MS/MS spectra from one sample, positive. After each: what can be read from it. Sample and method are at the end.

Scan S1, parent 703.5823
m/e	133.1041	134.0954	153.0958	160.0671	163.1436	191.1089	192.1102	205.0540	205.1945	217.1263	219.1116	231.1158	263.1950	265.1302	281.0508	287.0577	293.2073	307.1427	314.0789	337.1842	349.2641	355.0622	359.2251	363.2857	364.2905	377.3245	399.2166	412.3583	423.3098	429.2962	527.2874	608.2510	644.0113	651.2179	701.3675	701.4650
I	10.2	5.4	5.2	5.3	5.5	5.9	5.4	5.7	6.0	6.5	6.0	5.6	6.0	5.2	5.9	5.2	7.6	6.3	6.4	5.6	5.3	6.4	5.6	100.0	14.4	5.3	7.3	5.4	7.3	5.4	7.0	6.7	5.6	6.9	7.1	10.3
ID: Small ions: 163.1436 C7H19N2O2+. RT = 6.7 min

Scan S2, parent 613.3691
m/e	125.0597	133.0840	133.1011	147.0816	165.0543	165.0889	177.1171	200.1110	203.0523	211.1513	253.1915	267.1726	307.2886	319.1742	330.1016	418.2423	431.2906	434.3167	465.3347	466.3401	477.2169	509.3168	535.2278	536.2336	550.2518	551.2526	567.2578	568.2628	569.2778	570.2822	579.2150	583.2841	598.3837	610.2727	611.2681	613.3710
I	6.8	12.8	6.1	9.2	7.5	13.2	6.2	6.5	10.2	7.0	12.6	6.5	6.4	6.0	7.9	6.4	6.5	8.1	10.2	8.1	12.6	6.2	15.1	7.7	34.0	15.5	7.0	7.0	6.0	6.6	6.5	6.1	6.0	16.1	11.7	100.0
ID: Small ions: 133.1011 C10H13+, 125.0597 C7H9O2+. RT = 7.0 min

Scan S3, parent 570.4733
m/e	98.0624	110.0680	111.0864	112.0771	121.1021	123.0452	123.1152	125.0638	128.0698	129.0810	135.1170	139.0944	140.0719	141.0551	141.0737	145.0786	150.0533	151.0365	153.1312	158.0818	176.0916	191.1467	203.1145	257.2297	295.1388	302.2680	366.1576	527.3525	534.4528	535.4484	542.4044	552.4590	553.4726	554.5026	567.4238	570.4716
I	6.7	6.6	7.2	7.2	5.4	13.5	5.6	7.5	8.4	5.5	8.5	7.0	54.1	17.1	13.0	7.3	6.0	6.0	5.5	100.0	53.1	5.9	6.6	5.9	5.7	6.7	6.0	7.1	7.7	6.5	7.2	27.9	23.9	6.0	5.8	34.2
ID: Best ion formula, uncertain: C33H64NO6+. RT = 9.0 min.
Peak assignments: 570.4716 C33H64NO6+ precursor | 552.4590 C33H62NO5+ (H2O lost) | 534.4528 C33H60NO4+ (2 H2O lost) | 302.2680 C17H36NO3+ | 176.0916 C7H14NO4+ | 158.0818 C7H12NO3+ | 141.0551 C7H9O3+ | 135.1170 C10H15+ | 128.0698 C6H10NO2+

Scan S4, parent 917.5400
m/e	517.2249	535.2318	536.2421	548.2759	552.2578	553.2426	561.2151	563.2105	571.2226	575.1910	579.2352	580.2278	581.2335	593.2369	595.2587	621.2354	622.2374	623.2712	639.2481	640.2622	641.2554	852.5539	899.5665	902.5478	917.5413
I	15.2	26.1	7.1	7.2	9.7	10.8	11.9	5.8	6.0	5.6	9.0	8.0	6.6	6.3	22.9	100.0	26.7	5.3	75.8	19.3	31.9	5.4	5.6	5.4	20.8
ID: Best ion formula, uncertain: C55H73N4O8+. RT = 11.8 min.
Peak assignments: 917.5413 C55H73N4O8+ precursor | 640.2622 C36H38N3O8+ | 621.2354 C35H33N4O7+ | 595.2587 C36H37NO7+• | 593.2369 C34H33N4O6+ | 579.2352 C36H35O7+ | 575.1910 C33H27N4O6+ | 571.2226 C36H31N2O5+ | 563.2105 C29H31N4O8+ | 561.2151 C33H29N4O5+ | 553.2426 C32H33N4O5+ | 552.2578 C31H38NO8+ | 548.2759 C31H38N3O6+ | 536.2421 C34H34NO5+ | 517.2249 C32H29N4O3+

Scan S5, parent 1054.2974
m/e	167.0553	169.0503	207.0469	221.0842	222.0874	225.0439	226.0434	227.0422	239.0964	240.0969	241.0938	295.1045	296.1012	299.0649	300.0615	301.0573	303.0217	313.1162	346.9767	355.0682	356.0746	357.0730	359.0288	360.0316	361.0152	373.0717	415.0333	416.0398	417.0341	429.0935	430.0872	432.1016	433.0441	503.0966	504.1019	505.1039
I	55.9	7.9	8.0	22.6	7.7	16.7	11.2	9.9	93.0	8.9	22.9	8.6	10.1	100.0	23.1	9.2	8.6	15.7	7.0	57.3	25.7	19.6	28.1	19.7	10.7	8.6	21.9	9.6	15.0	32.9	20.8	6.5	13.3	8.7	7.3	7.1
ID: Likely siloxane background ion. RT = 12.0 min

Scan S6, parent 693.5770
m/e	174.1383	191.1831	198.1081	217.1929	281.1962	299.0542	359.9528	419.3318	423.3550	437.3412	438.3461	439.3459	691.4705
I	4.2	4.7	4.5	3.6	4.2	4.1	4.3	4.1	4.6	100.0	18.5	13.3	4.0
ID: Best ion formula, uncertain: C46H77O4+. A better scan would help confirm this. RT = 12.0 min.
Peak assignments: 437.3412 C30H45O2+ | 419.3318 C30H43O+

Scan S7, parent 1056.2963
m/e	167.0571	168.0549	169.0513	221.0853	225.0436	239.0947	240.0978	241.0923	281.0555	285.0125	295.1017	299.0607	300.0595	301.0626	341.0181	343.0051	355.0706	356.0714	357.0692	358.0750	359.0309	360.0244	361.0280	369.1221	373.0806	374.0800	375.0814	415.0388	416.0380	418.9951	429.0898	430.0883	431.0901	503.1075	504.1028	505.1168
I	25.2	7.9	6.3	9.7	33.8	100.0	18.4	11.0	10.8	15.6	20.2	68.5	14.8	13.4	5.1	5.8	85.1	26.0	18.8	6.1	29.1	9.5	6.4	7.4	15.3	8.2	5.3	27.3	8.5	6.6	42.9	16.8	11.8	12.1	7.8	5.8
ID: Likely siloxane background ion. RT = 12.2 min

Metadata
Organism or sample type: Atta texana
Mass spectrometer: maXis
Extract: dichloromethane-methanol (2:1)
Setting: fungus garden layer C
Material: fungus garden
Method: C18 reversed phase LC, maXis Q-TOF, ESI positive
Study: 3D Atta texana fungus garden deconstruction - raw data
Keywords: Atta texana, Fungus-growing Atta texana
